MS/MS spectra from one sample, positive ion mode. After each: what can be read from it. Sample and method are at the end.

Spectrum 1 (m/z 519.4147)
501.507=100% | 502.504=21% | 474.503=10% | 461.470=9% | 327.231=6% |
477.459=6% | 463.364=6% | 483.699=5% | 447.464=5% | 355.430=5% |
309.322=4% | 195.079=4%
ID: Ion formula probably C31H55N2O4+. A better scan would help confirm this. Much of the strong signal is not assigned to this ion. It comes off at 49.6 min.

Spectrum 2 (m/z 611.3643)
499.240=100% (C32H36O3P+) | 555.303=23% (C36H44O3P+ (loss of C4H8)) | 443.178=13% (C28H28O3P+)
ID: Ion formula probably C40H52O3P+. Confidence 0.66. It comes off at 49.7 min.
Ranked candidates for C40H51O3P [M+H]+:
- 10% CC(C)(C)c1ccc(OP(Oc2ccc(-c3ccccc3)cc2)Oc2ccc(C(C)(C)C)cc2C(C)(C)C)c(C(C)(C)C)c1 (in silico)
- 90% something else

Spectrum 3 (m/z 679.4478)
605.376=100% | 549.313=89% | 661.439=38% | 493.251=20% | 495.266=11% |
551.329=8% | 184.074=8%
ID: Mass differences fit H2O to 661.439. Formula candidates: C42H64O5P+ (98% of fragment height); C32H63N4O11+ (100% of fragment height). It comes off at 49.8 min.

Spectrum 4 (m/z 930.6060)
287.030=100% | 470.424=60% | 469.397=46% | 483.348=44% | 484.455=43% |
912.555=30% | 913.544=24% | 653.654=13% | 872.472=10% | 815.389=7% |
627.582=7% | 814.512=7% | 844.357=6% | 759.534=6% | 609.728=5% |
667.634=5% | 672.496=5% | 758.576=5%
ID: Ion formula probably C49H89NO13P+. A better scan would help confirm this. It comes off at 49.9 min.

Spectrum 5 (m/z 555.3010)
499.240=100% (C32H36O3P+ (loss of C4H8)) | 443.177=100% (C28H28O3P+) | 387.115=37% (C24H20O3P+) | 367.146=5% (C22H24O3P+)
ID: Likely formula C36H43O3P ([M+H]+, ion C36H44O3P+). Class: Benzene and substituted derivatives. Confidence 0.86. It comes off at 49.9 min.

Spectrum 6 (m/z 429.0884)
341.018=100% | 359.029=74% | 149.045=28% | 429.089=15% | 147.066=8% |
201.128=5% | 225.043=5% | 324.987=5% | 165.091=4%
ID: Reads as siloxane background ion. Confidence 0.95. It comes off at 50.1 min.

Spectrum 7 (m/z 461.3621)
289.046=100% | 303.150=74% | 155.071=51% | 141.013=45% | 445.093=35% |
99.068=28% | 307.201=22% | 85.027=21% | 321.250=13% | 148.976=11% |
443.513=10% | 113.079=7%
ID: The ion is C29H49O4+. A better scan would help confirm this. Much of the strong signal is not assigned to this ion. It comes off at 50.2 min.

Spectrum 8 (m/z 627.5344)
341.305=100% (C21H41O3+) | 627.535=39% (C41H71O4+ (precursor)) | 95.085=29% (C7H11+) | 119.086=21% (C9H11+) | 109.101=19% (C8H13+) |
203.180=18% (C15H23+) | 91.054=18% (C7H7+) | 133.101=18% (C10H13+) | 105.070=15% (C8H9+) | 93.070=12% (C7H9+) |
395.316=10% (C24H43O4+) | 123.117=9% (C9H15+) | 121.101=9% (C9H13+) | 97.101=9% (C7H13+) | 131.085=8% (C10H11+) |
107.085=8% (C8H11+) | 147.117=8% (C11H15+) | 117.070=7% (C9H9+)
ID: Ion formula probably C41H71O4+. It comes off at 50.3 min.

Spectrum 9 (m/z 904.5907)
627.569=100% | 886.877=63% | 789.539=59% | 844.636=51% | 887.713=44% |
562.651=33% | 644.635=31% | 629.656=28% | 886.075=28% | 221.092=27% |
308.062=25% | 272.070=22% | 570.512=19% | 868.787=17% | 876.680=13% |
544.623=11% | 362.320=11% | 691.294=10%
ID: Ion formula probably C47H87NO13P+. It comes off at 50.3 min.

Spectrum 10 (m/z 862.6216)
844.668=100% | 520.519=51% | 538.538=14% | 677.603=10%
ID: The ion is C46H88NO13+. A better scan would help confirm this. Much of the strong signal is not assigned to this ion. It comes off at 50.5 min.

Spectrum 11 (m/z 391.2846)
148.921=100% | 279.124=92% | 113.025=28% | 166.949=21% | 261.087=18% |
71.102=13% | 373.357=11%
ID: Ion formula probably C24H39O4+. A better scan would help confirm this. Much of the strong signal is not assigned to this ion. It comes off at 50.7 min.

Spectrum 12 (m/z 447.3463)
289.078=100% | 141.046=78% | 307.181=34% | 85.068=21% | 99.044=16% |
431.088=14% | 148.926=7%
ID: Ion formula probably C28H47O4+. A better scan would help confirm this. Much of the strong signal is not assigned to this ion. It comes off at 50.7 min.

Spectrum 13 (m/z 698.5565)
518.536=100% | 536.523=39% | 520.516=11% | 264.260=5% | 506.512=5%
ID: Reads as inorganic or metal-containing ion. Confidence 0.80. It comes off at 50.9 min.

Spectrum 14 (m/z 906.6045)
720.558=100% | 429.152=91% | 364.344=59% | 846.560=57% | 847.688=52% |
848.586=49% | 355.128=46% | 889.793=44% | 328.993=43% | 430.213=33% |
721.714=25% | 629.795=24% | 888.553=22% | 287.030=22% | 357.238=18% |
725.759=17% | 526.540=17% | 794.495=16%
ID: Ion formula probably C47H89NO13P+. Another ion of the same compound would help confirm this. It comes off at 50.9 min.

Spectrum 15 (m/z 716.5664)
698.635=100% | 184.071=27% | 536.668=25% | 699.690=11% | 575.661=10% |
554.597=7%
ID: Ion formula probably C40H78NO9+. A better scan would help confirm this. Much of the strong signal is not assigned to this ion. It comes off at 50.9 min.

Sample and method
Source: Homo sapiens
Mass spectrometer: LTQ Orbitrap Velos
Sample metadata: material: Calu-3 2B4 cells; treatment: icMERS-CoV infection; method: lipidomics, positive mode; time: 12 hours
Title: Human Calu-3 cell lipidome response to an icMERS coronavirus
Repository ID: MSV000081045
